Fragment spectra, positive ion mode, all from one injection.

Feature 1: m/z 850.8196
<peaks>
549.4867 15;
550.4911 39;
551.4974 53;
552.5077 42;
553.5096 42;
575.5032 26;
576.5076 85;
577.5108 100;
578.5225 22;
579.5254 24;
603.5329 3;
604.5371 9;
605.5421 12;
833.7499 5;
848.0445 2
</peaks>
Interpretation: Tentative composition C54H108NO5+. The call may need more than this one scan. tR 625 s.

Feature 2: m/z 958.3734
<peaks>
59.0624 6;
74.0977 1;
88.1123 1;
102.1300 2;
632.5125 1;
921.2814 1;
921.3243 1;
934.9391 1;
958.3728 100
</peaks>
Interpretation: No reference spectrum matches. No confident formula. By mass alone: 88.1123 C5H14N+, 74.0977 C4H12N+. tR 631 s.

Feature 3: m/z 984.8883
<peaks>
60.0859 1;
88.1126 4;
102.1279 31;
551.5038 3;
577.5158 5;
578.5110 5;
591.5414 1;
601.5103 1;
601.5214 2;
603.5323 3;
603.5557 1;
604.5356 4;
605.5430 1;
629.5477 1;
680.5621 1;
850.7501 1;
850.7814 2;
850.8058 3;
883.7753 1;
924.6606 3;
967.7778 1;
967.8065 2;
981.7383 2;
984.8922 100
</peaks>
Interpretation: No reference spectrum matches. No confident formula. By mass alone: 102.1279 C6H16N+, 88.1126 C5H14N+. tR 634 s.

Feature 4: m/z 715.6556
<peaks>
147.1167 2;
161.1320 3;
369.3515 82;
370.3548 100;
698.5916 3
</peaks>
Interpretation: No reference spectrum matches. Formula candidates: C42H87N2O6+ (90% of fragment height). tR 635 s.

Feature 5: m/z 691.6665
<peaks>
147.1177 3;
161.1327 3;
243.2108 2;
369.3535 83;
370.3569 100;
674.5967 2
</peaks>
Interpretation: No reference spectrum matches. Formula candidates: C44H87N2O3+ (96% of fragment height). tR 640 s.

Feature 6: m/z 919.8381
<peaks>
59.0627 3;
265.2555 1;
267.2681 1 (C18H35O+);
575.4962 2 (C32H67N2O6+);
577.5164 3;
579.5418 1;
591.5414 2;
592.5320 3 (C37H70NO4+);
603.5345 11;
604.5376 4;
605.5479 11;
606.5440 1;
607.5679 5 (C39H75O4+);
617.5357 1;
618.5594 1;
619.5668 5;
620.5656 10 (C39H74NO4+);
621.5809 1 (C40H77O4+);
622.5789 1 (C39H76NO4+);
631.5639 5;
632.5657 3 (C40H74NO4+);
634.6467 1 (C42H84NO2+);
646.5759 1 (C41H76NO4+);
887.7889 1;
901.8987 1;
904.8214 1;
919.8456 100 (precursor)
</peaks>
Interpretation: Tentative composition C57H111N2O6+. Another ion of the same compound would help confirm this. tR 653 s.

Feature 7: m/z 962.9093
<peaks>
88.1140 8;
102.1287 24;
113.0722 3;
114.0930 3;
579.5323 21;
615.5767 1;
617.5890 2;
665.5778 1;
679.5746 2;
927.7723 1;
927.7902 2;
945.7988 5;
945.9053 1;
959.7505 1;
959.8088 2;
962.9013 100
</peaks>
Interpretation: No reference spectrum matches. No confident formula. By mass alone: 113.0722 C5H9N2O+, 102.1287 C6H16N+. tR 654 s.

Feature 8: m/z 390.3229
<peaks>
57.0701 2;
127.1110 7 (C8H15O+);
155.1390 4;
201.1489 24 (C11H21O3+);
229.1422 2;
229.1771 27;
355.2848 100 (C21H39O4+ (loss of H2O + NH3));
373.2936 3;
390.3210 5 (precursor)
</peaks>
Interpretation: Tentative composition C21H44NO5+. tR 671 s.

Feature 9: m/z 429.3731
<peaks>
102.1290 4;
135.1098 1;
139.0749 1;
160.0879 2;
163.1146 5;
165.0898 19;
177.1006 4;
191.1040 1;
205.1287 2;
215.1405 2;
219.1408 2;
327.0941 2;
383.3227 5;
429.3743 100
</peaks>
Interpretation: Tentative composition C29H49O2+. This scan alone may not settle the call. tR 675 s.

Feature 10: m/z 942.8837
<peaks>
369.3492 7;
557.4548 2;
593.5856 6 (C39H77O3+);
599.4984 9;
599.5223 2;
601.5267 3;
619.5971 4;
643.5993 27 (C43H79O3+);
645.6177 100 (C43H81O3+);
647.6357 19 (C43H83O3+);
669.5601 7;
669.6147 19 (C45H81O3+);
671.6144 2;
671.6405 5;
671.6641 4;
907.8577 4;
925.8575 43 (C61H113O5+ (loss of NH3));
925.9676 2;
939.8295 8
</peaks>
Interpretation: Tentative composition C61H116NO5+. tR 683 s.

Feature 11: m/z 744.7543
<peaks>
97.1014 2;
181.1942 2;
184.0724 2;
279.2261 2;
298.2740 4 (C18H36NO2+);
447.4922 37 (C32H63+);
464.5222 6 (C32H66N+);
543.5900 3 (C39H75+);
603.5380 8;
615.6093 2;
684.3936 5;
709.5308 1;
726.7582 1;
727.7308 63 (C50H95O2+ (loss of NH3));
744.7629 100 (precursor)
</peaks>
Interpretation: Likely formula C50H94O2 ([M+NH4]+, ion C50H98NO2+). tR 693 s.
Chance of each structure for C50H94O2 [M+NH4]+: dotriacontyl (9Z,12Z,15Z)-octadeca-9,12,15-trienoate, CCC=CCC=CCC=CCCCCCCCC(=O)OCCCCCCCCCCCCCCCCCCCCCCCCCCCCCCCC: 0.28; CCC=CCC=CCC=CCCCCCCCC(=O)OCCCCCCCCCCCCCCCCCCCCCCCCCCCCC(C)CC: 0.08; CCC=CCC=CCC=CCCCCCCCC(=O)OCCCCCCCCCCCCCCCCCCCCCCCCCCCCCC(C)C: 0.07; none of these: 0.57

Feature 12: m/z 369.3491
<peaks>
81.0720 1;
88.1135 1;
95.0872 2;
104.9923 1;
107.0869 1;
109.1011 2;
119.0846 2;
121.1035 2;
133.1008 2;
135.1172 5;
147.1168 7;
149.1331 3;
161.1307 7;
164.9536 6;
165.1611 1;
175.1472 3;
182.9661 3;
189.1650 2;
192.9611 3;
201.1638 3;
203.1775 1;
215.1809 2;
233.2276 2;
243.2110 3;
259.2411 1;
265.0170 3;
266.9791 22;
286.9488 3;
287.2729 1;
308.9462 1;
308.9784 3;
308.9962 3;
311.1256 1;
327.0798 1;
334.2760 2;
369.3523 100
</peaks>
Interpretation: Tentative composition C27H45+. The call may need more than this one scan. tR 738 s.

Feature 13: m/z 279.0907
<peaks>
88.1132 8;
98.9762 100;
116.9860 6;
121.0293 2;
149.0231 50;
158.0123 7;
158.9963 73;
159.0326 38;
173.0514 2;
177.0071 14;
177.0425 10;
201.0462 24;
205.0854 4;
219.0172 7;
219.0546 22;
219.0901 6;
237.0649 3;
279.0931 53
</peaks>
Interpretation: Reads as metal adduct ion. tR 759 s.

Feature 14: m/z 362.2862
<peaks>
57.0725 7;
127.1115 11 (C8H15O+);
145.1224 2;
201.1483 60 (C11H21O3+);
327.2529 100 (C19H35O4+ (loss of H2O + NH3));
345.2630 6 (C19H37O5+ (loss of NH3));
362.2898 5 (precursor)
</peaks>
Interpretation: Likely formula C19H36O5 ([M+NH4]+, ion C19H40NO5+). Class: Glycerolipids. tR 883 s.

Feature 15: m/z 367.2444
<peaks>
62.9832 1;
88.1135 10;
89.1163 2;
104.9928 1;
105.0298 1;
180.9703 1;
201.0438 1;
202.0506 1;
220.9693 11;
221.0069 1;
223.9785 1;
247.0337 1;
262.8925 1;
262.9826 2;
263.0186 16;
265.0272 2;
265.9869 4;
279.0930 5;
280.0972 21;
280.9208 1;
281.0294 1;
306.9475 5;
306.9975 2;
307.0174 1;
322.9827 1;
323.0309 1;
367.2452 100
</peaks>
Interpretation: Tentative composition C19H36NaO5+. Another ion of the same compound would help confirm this. tR 901 s.

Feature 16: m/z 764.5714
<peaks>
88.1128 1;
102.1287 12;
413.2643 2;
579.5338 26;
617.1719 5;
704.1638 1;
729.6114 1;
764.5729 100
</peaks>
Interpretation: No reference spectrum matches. No confident formula. By mass alone: 102.1287 C6H16N+, 88.1128 C5H14N+. tR 1046 s.

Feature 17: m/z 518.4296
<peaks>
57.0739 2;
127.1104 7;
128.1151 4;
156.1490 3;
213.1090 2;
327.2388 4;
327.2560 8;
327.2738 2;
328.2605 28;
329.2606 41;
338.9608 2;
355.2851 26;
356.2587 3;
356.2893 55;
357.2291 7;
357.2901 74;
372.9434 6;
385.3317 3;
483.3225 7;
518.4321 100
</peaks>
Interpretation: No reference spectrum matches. Formula candidates: C31H56N3O3+ (67% of fragment height). tR 1097 s.

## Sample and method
Run type: pooled QC
Method: positive mode
Study: Metabolomics Workbench ST000699 - GNPS - Human vitreous amino acid & lipid analysis
Keywords: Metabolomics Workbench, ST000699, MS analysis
